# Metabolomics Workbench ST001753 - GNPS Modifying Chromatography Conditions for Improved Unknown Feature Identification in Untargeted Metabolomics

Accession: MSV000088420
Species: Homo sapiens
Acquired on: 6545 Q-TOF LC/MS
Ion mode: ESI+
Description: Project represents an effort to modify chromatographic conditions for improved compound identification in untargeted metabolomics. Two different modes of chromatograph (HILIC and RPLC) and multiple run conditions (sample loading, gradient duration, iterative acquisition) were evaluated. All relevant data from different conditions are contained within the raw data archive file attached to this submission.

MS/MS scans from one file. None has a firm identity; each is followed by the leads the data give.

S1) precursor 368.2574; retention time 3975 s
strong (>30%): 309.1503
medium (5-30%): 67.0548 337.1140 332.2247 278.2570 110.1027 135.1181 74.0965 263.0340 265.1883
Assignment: Fragments with one fitting formula: 74.0965 C4H12N+, 67.0548 C5H7+.

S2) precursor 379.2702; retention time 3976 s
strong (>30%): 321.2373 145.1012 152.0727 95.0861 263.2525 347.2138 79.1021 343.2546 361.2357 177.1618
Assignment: Fragments with one fitting formula: 145.1012 C11H13+, 95.0861 C7H11+.

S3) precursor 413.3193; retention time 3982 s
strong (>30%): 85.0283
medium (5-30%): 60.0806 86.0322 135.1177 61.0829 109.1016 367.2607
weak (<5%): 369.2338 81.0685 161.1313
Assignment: Fragments with one fitting formula: 109.1016 C8H13+, 85.0283 C4H5O2+, 60.0806 C3H10N+.

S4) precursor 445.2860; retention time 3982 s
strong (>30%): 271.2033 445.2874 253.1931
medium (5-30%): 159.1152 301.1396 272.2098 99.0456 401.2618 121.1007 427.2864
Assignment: Fragments with one fitting formula: 121.1007 C9H13+.

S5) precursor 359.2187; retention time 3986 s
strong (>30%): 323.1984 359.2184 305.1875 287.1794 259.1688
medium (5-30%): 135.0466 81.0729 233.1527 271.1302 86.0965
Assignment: Losses from the precursor: 2 H2O to 323.1984, 3 H2O to 305.1875. Fragments with one fitting formula: 86.0965 C5H12N+.

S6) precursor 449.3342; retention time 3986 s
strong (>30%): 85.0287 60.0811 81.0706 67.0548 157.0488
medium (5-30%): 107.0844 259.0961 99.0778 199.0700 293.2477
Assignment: Fragments with one fitting formula: 85.0287 C4H5O2+, 81.0706 C6H9+, 67.0548 C5H7+, 60.0811 C3H10N+.

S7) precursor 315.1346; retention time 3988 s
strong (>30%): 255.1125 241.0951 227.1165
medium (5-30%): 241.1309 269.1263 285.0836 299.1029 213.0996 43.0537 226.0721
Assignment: Fragments with one fitting formula: 43.0537 C3H7+.

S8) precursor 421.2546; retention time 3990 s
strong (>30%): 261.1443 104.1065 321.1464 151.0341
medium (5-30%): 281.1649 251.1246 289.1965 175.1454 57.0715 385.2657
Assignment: Fragments with one fitting formula: 104.1065 C5H14NO+.

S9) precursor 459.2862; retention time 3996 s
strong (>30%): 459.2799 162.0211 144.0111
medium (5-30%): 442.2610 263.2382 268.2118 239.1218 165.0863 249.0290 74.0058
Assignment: Losses from the precursor: NH3 to 442.2610.

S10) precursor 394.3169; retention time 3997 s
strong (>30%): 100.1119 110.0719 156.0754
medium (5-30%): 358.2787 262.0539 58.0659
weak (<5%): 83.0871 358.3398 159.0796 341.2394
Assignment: Fragments with one fitting formula: 100.1119 C6H14N+, 58.0659 C3H8N+.

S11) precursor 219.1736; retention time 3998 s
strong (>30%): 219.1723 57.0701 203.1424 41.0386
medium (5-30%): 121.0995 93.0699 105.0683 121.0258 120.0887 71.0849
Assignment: Fragments with one fitting formula: 93.0699 C7H9+, 71.0849 C5H11+, 57.0701 C4H9+, 41.0386 C3H5+.

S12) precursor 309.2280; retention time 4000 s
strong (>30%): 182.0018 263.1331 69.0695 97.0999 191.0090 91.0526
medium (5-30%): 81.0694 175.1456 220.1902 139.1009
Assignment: Fragments with one fitting formula: 81.0694 C6H9+, 69.0695 C5H9+.

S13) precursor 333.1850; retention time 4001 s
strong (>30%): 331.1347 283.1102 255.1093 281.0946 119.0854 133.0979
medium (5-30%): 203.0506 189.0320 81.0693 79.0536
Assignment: Fragments with one fitting formula: 119.0854 C9H11+, 81.0693 C6H9+, 79.0536 C6H7+.

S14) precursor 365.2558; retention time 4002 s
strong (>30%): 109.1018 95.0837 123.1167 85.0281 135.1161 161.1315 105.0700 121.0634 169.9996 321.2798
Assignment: Fragments with one fitting formula: 161.1315 C12H17+, 135.1161 C10H15+, 123.1167 C9H15+, 109.1018 C8H13+, 105.0700 C8H9+, 85.0281 C4H5O2+.

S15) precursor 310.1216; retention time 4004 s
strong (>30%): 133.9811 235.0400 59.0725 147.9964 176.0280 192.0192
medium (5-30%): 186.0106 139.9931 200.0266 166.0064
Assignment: Tentative formulas, best first: C14H20N3O3S+ (56% of fragment height).

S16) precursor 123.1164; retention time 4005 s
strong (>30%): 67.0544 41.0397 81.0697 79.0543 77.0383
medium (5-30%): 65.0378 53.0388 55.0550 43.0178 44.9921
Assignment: Tentative composition C9H15+. This spectrum alone may not be enough to confirm it.
Peak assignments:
- 53.0388 C4H5+
- 55.0550 C4H7+
- 65.0378 C5H5+
- 67.0544 C5H7+
- 79.0543 C6H7+
- 81.0697 C6H9+

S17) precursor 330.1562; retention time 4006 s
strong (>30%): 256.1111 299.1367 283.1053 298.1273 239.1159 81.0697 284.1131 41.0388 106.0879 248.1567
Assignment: Fragments with one fitting formula: 81.0697 C6H9+, 41.0388 C3H5+.

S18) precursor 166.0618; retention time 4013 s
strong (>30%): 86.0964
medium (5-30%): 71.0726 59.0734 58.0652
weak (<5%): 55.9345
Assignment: Tentative formulas, best first: C5H13NO3P+ (91% of fragment height). Losses from the precursor: HPO3 to 86.0964. Fragments with one fitting formula: 86.0964 C5H12N+, 58.0652 C3H8N+.

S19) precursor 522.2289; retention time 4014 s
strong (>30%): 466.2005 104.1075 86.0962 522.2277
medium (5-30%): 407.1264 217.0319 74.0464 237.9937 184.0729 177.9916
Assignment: Fragments with one fitting formula: 104.1075 C5H14NO+, 86.0962 C5H12N+.

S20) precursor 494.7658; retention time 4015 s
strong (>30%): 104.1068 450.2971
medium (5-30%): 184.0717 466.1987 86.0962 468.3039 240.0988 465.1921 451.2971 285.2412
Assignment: Fragments with one fitting formula: 104.1068 C5H14NO+, 86.0962 C5H12N+.

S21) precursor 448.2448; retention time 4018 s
strong (>30%): 405.1987
medium (5-30%): 285.2408 85.0291 81.0694 387.1894 448.2456 133.0990 406.2041 430.3344 120.9648
Assignment: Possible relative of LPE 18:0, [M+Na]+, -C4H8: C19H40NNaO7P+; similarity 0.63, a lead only. Fragments with one fitting formula: 85.0291 C4H5O2+, 81.0694 C6H9+.

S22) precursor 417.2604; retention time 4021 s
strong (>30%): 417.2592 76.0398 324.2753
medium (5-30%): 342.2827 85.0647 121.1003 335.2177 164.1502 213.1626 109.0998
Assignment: Fragments with one fitting formula: 121.1003 C9H13+, 85.0647 C5H9O+, 76.0398 C2H6NO2+.

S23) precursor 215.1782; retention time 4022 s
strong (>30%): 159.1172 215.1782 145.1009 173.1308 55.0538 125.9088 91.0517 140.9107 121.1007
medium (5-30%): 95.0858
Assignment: Tentative composition C16H23+.
Peak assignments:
- 55.0538 C4H7+
- 95.0858 C7H11+
- 121.1007 C9H13+
- 145.1009 C11H13+
- 159.1172 C12H15+
- 215.1782 C16H23+ (precursor)

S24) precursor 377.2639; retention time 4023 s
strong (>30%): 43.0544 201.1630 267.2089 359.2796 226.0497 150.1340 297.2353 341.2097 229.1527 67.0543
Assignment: Fragments with one fitting formula: 67.0543 C5H7+, 43.0544 C3H7+.

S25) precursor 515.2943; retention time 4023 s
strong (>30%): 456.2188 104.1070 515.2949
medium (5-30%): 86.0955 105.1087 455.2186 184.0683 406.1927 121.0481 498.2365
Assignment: Fragments with one fitting formula: 104.1070 C5H14NO+, 86.0955 C5H12N+.

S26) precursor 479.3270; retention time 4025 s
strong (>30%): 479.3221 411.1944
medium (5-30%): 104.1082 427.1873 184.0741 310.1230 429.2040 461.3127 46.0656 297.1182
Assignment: Fragments with one fitting formula: 46.0656 C2H8N+.

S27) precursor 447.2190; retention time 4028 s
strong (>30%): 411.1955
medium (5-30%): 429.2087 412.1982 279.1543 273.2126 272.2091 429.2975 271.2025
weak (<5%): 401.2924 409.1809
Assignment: Tentative formulas, best first: C23H29F2N4O3+ (71% of fragment height). Losses from the precursor: H2O to 429.2087.

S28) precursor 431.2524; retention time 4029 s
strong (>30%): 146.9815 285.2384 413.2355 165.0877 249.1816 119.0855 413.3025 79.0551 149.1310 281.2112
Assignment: Fragments with one fitting formula: 119.0855 C9H11+.

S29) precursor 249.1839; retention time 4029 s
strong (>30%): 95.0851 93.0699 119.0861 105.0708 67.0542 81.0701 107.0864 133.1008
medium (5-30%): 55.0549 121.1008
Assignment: Composition C16H25O2+; not identified further. A better scan would help confirm this.
Peak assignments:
- 55.0549 C4H7+
- 67.0542 C5H7+
- 81.0701 C6H9+
- 93.0699 C7H9+
- 95.0851 C7H11+
- 119.0861 C9H11+
- 121.1008 C9H13+
- 133.1008 C10H13+

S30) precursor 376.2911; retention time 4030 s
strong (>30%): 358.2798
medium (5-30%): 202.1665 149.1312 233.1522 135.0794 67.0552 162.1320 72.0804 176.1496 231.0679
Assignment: Losses from the precursor: H2O to 358.2798. Fragments with one fitting formula: 72.0804 C4H10N+.

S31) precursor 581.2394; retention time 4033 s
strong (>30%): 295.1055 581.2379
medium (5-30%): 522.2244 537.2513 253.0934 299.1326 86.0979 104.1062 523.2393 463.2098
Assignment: Losses from the precursor: CO2 to 537.2513. Fragments with one fitting formula: 104.1062 C5H14NO+.

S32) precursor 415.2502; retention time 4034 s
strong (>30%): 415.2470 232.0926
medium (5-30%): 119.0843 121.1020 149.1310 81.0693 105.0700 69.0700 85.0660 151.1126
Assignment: Fragments with one fitting formula: 105.0700 C8H9+, 81.0693 C6H9+, 69.0700 C5H9+.

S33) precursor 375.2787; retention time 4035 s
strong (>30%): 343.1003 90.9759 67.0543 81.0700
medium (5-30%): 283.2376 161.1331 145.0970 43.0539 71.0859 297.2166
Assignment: Fragments with one fitting formula: 161.1331 C12H17+, 145.0970 C6H13N2O2+, 81.0700 C6H9+, 71.0859 C5H11+, 67.0543 C5H7+, 43.0539 C3H7+.

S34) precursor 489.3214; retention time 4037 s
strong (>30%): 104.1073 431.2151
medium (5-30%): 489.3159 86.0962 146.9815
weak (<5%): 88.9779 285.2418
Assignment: Fragments with one fitting formula: 104.1073 C5H14NO+, 86.0962 C5H12N+.
